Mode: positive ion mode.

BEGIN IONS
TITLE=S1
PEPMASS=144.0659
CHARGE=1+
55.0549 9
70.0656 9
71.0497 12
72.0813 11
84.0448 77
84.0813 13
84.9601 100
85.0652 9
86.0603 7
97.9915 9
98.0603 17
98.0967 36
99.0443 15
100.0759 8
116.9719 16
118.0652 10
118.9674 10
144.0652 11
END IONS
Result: The ion is C6H10NO3+. It comes off at 1.7 min.

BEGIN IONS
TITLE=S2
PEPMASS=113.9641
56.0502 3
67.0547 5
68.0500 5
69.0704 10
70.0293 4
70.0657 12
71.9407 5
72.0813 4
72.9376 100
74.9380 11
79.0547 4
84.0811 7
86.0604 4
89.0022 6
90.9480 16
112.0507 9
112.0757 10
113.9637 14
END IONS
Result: Not annotated. It comes off at 1.7 min.

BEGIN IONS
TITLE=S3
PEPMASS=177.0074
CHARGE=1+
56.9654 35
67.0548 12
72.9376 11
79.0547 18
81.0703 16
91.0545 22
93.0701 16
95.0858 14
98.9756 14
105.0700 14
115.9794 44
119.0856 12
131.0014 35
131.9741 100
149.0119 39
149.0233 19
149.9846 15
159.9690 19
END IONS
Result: Reads as metal adduct ion. Estimated probability 0.60. It comes off at 1.7 min.

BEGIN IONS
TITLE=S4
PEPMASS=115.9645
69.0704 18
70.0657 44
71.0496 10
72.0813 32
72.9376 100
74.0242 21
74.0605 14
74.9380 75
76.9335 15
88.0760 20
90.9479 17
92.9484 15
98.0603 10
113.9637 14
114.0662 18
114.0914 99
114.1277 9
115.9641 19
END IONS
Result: Not annotated. It comes off at 1.7 min.

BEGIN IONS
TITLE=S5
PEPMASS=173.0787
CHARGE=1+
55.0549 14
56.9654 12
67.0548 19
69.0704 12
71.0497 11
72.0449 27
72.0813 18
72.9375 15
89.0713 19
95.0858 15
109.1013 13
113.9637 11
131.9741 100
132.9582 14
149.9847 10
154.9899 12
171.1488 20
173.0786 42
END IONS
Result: Best ion formula, uncertain: C6H14NaO4+. The call may need more than this one scan. Some main peaks are unassigned, so the spectrum may be mixed. It comes off at 1.7 min.

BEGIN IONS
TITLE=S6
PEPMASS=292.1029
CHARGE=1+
56.9653 44
57.0704 48 C4H9+
58.0657 53 C3H8N+
60.0450 25 C2H6NO+
64.9778 58
67.0548 49 C5H7+
72.9375 26
81.0701 51 C6H9+
84.9600 26
90.9769 60
93.0703 24 C7H9+ (C4H9NO8 lost)
95.0857 54 C7H11+ (C4H7NO8 lost)
121.0285 100 C7H5O2+ (C4H13NO6 lost)
131.9739 43
138.0548 22 C7H8NO2+ (C4H10O6 lost)
167.0332 23 C8H7O4+ (C3H11NO4 lost)
267.8821 45
292.1016 26 C11H18NO8+ precursor
END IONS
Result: Best ion formula, uncertain: C11H18NO8+. Estimated probability 0.86. It comes off at 1.7 min.
Ranked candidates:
- N-acetylneuraminate, CC(=O)NC1C(O)CC(O)(C(=O)O)OC1C(O)C(O)CO as [M+H-H2O]+, p=0.30
- 5-N-Acetyl-2-deoxy-2,3-didehydro-neuraminic acid, CC(=O)NC1C(O)C=C(C(=O)O)OC1C(O)C(O)CO as [M+H]+, p=0.19
- CC(=O)NC(C(O)C(O)CO)C1OC(O)(C(=O)O)CC1O as [M+H-H2O]+, p=0.05
- CC(=O)NC1C(O)CC2(OC1C(O)C(O)CO)OC2(O)O as [M+H-H2O]+, p=0.03
- not listed, p=0.43

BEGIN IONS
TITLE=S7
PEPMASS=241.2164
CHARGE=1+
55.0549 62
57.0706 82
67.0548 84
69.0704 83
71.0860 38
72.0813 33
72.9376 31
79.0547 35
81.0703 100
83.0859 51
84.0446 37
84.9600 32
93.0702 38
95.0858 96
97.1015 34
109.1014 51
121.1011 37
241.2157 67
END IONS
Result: Small ions: 109.1014 C8H13+, 97.1015 C7H13+, 95.0858 C7H11+, 83.0859 C6H11+, 81.0703 C6H9+, 71.0860 C5H11+, 69.0704 C5H9+, 67.0548 C5H7+, 57.0706 C4H9+, 55.0549 C4H7+. It comes off at 1.7 min.

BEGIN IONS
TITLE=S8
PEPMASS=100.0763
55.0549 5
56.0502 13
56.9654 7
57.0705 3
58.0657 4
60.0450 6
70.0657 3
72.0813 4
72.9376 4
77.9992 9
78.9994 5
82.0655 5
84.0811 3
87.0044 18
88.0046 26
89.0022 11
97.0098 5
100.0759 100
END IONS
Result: Likely formula C5H9NO ([M+H]+, ion C5H10NO+). It comes off at 1.7 min.

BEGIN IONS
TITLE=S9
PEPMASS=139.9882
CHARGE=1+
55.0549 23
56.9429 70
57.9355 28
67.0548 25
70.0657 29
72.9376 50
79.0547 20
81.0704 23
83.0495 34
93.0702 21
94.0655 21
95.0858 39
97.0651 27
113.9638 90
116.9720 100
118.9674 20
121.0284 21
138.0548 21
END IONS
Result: Reads as inorganic or metal-containing ion. This scan alone may not settle the call. Estimated probability 0.78. It comes off at 1.7 min.

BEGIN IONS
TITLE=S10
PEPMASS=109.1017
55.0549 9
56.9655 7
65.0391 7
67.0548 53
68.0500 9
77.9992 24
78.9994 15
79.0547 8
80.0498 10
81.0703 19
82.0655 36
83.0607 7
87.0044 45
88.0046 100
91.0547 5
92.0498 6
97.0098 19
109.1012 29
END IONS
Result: The ion is C8H13+. Possibly formed in the source. It comes off at 1.7 min.

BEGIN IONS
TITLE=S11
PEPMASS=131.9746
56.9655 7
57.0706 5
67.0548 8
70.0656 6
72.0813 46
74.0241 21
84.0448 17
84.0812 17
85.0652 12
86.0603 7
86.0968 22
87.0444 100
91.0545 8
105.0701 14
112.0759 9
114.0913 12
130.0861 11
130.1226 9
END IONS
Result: No confident match or formula. It comes off at 1.7 min.

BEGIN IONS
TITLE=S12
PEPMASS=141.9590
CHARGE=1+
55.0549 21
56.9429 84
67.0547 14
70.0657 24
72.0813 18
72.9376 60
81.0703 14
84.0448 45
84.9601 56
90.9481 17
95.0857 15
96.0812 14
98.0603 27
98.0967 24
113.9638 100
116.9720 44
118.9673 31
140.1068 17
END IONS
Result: Probably not a sample metabolite as such: iron adduct ion, FeC3H4NO2+. This scan alone may not settle the call. Estimated probability 0.95. It comes off at 1.7 min.

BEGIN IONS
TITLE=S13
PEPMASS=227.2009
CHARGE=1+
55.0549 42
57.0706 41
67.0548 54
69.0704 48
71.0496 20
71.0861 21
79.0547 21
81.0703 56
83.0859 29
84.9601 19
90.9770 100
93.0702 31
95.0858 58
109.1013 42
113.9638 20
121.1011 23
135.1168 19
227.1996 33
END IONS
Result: Small ions: 109.1013 C8H13+, 95.0858 C7H11+, 83.0859 C6H11+, 81.0703 C6H9+, 71.0861 C5H11+, 71.0496 C4H7O+, 69.0704 C5H9+, 67.0548 C5H7+, 57.0706 C4H9+, 55.0549 C4H7+. It comes off at 1.7 min.

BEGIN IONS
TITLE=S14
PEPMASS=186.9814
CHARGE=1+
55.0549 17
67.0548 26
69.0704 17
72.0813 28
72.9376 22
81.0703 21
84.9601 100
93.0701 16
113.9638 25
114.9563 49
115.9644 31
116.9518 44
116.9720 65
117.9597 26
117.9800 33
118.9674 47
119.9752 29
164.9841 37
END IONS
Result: Reads as inorganic or metal-containing ion. Estimated probability 0.80. It comes off at 1.8 min.

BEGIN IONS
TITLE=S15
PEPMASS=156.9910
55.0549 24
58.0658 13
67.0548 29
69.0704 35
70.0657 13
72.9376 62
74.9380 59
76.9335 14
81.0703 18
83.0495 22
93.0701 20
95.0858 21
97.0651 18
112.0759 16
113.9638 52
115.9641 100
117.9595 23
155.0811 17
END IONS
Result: Reads as inorganic or metal-containing ion. This scan alone may not settle the call. Estimated probability 0.78. It comes off at 1.8 min.

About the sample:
Mass spectrometer: Q Exactive Plus
Run type: standard
Method: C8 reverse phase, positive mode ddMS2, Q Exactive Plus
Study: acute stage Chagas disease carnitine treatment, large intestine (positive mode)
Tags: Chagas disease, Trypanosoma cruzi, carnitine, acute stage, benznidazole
